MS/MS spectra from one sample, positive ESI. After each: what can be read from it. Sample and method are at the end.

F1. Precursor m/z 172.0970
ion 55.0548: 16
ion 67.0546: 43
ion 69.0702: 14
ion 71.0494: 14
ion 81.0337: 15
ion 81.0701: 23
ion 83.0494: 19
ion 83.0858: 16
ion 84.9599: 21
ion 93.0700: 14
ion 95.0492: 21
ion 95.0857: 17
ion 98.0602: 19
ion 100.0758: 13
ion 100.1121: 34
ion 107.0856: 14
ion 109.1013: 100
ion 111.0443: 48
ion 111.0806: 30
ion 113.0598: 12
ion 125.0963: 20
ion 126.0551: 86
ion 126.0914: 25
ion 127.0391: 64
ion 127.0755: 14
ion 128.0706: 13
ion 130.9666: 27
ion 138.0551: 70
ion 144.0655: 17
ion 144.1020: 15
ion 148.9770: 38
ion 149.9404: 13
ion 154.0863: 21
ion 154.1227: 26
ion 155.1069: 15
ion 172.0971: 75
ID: The ion is C8H14NO3+. (p = 1.00). Retention 2.6 min.
Peaks:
m/z 55.0548 C4H7+
m/z 67.0546 C5H7+
m/z 69.0702 C5H9+
m/z 71.0494 C4H7O+
m/z 81.0337 C5H5O+ loss of C3H9NO2
m/z 81.0701 C6H9+ loss of C2H5NO3
m/z 83.0494 C5H7O+ loss of C3H7NO2
m/z 83.0858 C6H11+ loss of C2H3NO3
m/z 93.0700 C7H9+ loss of CH5NO3
m/z 95.0492 C6H7O+ loss of C2H7NO2
m/z 95.0857 C7H11+ loss of CH3NO3
m/z 98.0602 C5H8NO+ loss of C3H6O2
m/z 100.0758 C5H10NO+ loss of C3H4O2
m/z 100.1121 C6H14N+ loss of C2O3
m/z 111.0443 C6H7O2+ loss of C2H7NO
m/z 111.0806 C7H11O+ loss of CH3NO2
m/z 113.0598 C6H9O2+ loss of C2H5NO
m/z 126.0551 C6H8NO2+ loss of C2H6O
m/z 126.0914 C7H12NO+ loss of CH2O2
m/z 127.0391 C6H7O3+ loss of C2H7N
m/z 127.0755 C7H11O2+ loss of CH3NO
m/z 128.0706 C6H10NO2+ loss of C2H4O
m/z 138.0551 C7H8NO2+ loss of CH6O
m/z 144.0655 C6H10NO3+ loss of C2H4
m/z 144.1020 C7H14NO2+ loss of CO
m/z 154.0863 C8H12NO2+ loss of H2O
m/z 172.0971 precursor

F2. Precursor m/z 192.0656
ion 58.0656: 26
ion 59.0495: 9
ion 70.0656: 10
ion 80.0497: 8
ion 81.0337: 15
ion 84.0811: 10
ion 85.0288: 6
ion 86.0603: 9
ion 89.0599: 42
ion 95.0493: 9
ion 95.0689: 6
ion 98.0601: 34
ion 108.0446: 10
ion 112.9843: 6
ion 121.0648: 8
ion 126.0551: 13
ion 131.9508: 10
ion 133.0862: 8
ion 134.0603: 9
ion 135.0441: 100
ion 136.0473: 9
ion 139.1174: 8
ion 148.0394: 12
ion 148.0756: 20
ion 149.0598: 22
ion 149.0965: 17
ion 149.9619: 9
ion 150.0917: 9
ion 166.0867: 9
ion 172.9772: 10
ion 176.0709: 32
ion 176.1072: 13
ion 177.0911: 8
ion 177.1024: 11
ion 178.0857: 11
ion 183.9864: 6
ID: Best ion formula, uncertain: C10H10NO3+. Retention 2.2 min.

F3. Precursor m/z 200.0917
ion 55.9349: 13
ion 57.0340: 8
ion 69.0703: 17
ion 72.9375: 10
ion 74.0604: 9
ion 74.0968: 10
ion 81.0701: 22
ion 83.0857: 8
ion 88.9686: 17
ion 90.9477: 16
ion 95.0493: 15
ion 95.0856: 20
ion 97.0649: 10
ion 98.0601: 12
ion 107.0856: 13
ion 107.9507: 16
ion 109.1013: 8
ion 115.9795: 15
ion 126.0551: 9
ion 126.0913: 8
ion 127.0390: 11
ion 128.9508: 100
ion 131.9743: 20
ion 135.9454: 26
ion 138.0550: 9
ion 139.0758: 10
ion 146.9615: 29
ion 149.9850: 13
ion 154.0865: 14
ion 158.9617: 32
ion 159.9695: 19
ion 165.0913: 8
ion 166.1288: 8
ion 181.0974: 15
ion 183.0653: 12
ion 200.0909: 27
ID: Best ion formula, uncertain: C9H14NO4+. Some main peaks are unassigned, so the spectrum may be mixed. Retention 9.3 min.

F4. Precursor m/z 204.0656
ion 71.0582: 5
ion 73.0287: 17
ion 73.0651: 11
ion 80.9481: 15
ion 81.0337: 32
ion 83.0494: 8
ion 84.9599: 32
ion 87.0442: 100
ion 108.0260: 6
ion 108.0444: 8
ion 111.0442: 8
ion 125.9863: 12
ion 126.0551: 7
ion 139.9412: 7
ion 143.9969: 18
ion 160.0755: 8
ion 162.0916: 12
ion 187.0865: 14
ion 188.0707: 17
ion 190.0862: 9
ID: Best ion formula, uncertain: C11H10NO3+. Retention 3.7 min.

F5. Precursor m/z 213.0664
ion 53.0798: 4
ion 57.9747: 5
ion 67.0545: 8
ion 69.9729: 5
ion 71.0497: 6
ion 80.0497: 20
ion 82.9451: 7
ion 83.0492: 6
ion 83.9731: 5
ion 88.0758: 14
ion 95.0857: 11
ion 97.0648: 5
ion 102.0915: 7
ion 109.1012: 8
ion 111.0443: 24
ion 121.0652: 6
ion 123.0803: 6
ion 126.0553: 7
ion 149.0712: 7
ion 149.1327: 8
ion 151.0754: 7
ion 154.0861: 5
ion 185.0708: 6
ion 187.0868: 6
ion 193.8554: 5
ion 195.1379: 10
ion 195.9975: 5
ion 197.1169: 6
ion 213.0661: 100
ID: Best ion formula, uncertain: C12H9N2O2+. A better scan would help confirm this. Retention 4.1 min.

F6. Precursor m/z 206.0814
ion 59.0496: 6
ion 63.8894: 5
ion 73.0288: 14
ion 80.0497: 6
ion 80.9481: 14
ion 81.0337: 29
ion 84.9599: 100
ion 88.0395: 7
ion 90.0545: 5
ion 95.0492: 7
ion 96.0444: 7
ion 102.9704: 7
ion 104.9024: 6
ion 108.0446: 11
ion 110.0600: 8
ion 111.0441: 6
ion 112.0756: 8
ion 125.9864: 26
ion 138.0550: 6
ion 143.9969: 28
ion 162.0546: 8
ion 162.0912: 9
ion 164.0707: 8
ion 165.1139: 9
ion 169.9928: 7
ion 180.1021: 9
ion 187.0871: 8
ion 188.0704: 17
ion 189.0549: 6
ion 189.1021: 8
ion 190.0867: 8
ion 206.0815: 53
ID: Best ion formula, uncertain: C11H12NO3+. The call may need more than this one scan. Retention 4.3 min.

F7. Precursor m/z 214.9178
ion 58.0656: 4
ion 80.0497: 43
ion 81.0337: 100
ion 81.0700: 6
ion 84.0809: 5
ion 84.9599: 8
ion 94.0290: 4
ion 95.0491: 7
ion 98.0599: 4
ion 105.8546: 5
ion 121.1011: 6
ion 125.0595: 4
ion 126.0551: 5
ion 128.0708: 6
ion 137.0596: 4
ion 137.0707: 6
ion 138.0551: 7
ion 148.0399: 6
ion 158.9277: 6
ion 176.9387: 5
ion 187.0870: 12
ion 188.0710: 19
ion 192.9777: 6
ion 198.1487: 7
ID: Not annotated. Retention 0.1 min.

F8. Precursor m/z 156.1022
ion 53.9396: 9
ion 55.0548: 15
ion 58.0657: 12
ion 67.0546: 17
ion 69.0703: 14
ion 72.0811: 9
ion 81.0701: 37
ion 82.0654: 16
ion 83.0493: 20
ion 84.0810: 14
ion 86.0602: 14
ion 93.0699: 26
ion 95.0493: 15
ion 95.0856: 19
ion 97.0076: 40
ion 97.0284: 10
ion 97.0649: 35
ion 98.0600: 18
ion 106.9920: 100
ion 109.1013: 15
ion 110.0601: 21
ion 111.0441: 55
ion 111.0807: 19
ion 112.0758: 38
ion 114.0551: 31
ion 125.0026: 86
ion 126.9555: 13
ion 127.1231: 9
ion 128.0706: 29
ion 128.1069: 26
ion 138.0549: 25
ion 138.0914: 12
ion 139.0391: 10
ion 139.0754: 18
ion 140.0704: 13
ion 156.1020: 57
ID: C8H14NO2+; most likely C8H13NO2 as [M+H]+. No structure assigned. (p = 0.78). Retention 2.6 min.
Peaks:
m/z 55.0548 C4H7+
m/z 58.0657 C3H8N+ loss of C5H6O2
m/z 67.0546 C5H7+ loss of C3H7NO2
m/z 69.0703 C5H9+ loss of C3H5NO2
m/z 72.0811 C4H10N+ loss of C4H4O2
m/z 81.0701 C6H9+ loss of C2H5NO2
m/z 82.0654 C5H8N+ loss of C3H6O2
m/z 83.0493 C5H7O+ loss of C3H7NO
m/z 84.0810 C5H10N+ loss of C3H4O2
m/z 86.0602 C4H8NO+ loss of C4H6O
m/z 93.0699 C7H9+ loss of CH5NO2
m/z 95.0493 C6H7O+ loss of C2H7NO
m/z 95.0856 C7H11+ loss of CH3NO2
m/z 97.0284 C5H5O2+ loss of C3H9N
m/z 97.0649 C6H9O+ loss of C2H5NO
m/z 98.0600 C5H8NO+ loss of C3H6O
m/z 110.0601 C6H8NO+ loss of C2H6O
m/z 111.0441 C6H7O2+ loss of C2H7N
m/z 111.0807 C7H11O+ loss of CH3NO
m/z 112.0758 C6H10NO+ loss of C2H4O
m/z 114.0551 C5H8NO2+ loss of C3H6
m/z 128.0706 C6H10NO2+ loss of C2H4
m/z 128.1069 C7H14NO+ loss of CO
m/z 138.0914 C8H12NO+ loss of H2O
m/z 139.0754 C8H11O2+ loss of NH3
m/z 140.0704 C7H10NO2+ loss of CH4
m/z 156.1020 precursor

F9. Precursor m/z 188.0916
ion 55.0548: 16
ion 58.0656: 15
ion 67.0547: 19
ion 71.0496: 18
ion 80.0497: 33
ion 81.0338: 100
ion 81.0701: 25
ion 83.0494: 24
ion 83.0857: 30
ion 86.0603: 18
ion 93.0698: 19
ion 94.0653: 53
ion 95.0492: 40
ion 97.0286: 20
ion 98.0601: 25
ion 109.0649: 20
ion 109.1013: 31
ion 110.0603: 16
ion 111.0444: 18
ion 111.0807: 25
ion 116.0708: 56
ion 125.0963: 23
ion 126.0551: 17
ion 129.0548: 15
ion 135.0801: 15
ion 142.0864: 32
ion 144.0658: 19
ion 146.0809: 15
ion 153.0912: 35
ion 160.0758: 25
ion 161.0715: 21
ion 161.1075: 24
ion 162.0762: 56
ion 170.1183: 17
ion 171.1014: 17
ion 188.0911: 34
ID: Best ion formula, uncertain: C8H14NO4+. The call may need more than this one scan. (p = 0.78). Retention 9.4 min.
Peaks:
m/z 55.0548 C4H7+
m/z 58.0656 C3H8N+
m/z 67.0547 C5H7+
m/z 71.0496 C4H7O+
m/z 80.0497 C5H6N+
m/z 81.0338 C5H5O+
m/z 81.0701 C6H9+
m/z 83.0494 C5H7O+
m/z 83.0857 C6H11+
m/z 86.0603 C4H8NO+
m/z 93.0698 C7H9+ loss of CH5NO4
m/z 94.0653 C6H8N+ loss of C2H6O4
m/z 95.0492 C6H7O+ loss of C2H7NO3
m/z 97.0286 C5H5O2+ loss of C3H9NO2
m/z 98.0601 C5H8NO+ loss of C3H6O3
m/z 109.0649 C7H9O+ loss of CH5NO3
m/z 110.0603 C6H8NO+ loss of C2H6O3
m/z 111.0444 C6H7O2+ loss of C2H7NO2
m/z 111.0807 C7H11O+ loss of CH3NO3
m/z 116.0708 C5H10NO2+ loss of C3H4O2
m/z 126.0551 C6H8NO2+ loss of C2H6O2
m/z 129.0548 C6H9O3+ loss of C2H5NO
m/z 142.0864 C7H12NO2+ loss of CH2O2
m/z 144.0658 C6H10NO3+ loss of C2H4O
m/z 146.0809 C6H12NO3+ loss of C2H2O
m/z 162.0762 C6H12NO4+ loss of C2H2
m/z 188.0911 precursor

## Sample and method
Mass spectrometer: Q Exactive
Sample: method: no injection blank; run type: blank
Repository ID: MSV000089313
